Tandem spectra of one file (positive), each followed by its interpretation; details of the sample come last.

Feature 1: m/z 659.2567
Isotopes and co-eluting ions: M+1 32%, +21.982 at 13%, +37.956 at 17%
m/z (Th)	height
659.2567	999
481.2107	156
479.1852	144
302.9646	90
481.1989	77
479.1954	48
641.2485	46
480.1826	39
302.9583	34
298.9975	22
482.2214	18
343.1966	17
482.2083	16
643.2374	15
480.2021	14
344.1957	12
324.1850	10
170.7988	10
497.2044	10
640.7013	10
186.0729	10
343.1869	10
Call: Precursor loses H2O to 641.2485, C6H12O6 to 479.1954. It comes off at 5.3 min. Collision energy 15.

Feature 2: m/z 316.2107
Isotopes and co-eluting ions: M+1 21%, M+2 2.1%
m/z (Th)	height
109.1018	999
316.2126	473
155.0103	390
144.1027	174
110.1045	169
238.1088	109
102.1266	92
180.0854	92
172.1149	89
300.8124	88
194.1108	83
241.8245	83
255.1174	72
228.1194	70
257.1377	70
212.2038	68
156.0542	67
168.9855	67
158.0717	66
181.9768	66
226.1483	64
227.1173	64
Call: Tentative composition C16H30NO5+. Confidence 0.57. It comes off at 5.3 min. Collision energy 15.
Assigned peaks: 316.2126: precursor | 144.1027: C7H14NO2+ | 109.1018: C8H13+

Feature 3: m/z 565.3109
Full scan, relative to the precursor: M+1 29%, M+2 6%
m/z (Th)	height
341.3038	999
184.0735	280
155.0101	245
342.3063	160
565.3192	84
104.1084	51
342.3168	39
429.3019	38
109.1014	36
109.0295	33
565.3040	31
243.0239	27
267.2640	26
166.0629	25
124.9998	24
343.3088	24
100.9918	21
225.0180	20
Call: Tentative composition C27H50O10P+. Another ion of the same compound would help confirm this. It comes off at 5.2 min. Collision energy 15.

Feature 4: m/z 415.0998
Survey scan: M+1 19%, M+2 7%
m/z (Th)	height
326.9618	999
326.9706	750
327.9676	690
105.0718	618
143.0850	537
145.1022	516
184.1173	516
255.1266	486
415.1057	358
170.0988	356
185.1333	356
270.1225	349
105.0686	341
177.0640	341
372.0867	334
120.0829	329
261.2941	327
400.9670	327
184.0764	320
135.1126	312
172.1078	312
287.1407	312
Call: By mass alone: 172.1078 C7H14N3O2+, 145.1022 C11H13+, 135.1126 C5H15N2O2+. It comes off at 5.2 min. Collision energy 15.

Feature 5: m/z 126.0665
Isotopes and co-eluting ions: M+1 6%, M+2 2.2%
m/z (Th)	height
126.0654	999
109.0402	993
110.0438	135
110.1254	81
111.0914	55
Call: Tentative composition C5H8N3O+. This scan alone may not settle the call. Confidence 0.89. It comes off at 5.2 min. Collision energy 15.
Assigned peaks: 126.0654: precursor | 109.0402: C5H5N2O+
Possible structures for C5H7N3O [M+H]+ (probability): 2-methoxypyrimidin-4-amine, COc1nccc(N)n1, p=0.38 | 5-methylcytosine, Cc1cnc(=O)[nH]c1N, p=0.12 | not listed, p=0.50

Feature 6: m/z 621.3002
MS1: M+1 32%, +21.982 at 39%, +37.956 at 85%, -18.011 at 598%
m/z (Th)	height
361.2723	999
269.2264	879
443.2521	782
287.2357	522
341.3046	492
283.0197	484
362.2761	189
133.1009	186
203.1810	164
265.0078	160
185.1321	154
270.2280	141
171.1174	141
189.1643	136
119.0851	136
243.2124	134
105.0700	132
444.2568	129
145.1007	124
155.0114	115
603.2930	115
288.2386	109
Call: Tentative composition C29H50O12P+. Another ion of the same compound would help confirm this. It comes off at 5.3 min. Collision energy 15.

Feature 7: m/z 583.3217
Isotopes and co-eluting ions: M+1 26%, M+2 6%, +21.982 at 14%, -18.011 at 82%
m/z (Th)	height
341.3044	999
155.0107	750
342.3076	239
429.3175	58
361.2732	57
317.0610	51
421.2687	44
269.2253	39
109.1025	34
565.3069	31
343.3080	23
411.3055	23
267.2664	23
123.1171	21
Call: A weak lead: LPI 18:0, C27H53O12P, [M+H-H2O]+. Confidence 0.65. It comes off at 5.4 min. Collision energy 15.
Assigned peaks: 341.3044: C21H41O3+ | 155.0107: C3H8O5P+

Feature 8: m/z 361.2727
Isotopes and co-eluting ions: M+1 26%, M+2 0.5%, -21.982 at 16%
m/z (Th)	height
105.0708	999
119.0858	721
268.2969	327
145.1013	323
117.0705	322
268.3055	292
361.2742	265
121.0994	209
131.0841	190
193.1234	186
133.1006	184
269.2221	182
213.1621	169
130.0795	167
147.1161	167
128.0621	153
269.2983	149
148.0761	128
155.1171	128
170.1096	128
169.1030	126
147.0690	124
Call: By mass alone: 145.1013 C11H13+, 119.0858 C9H11+, 117.0705 C9H9+, 105.0708 C8H9+. It comes off at 5.3 min. Collision energy 15.

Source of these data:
Instrument: Waters SYNAPT G2-S
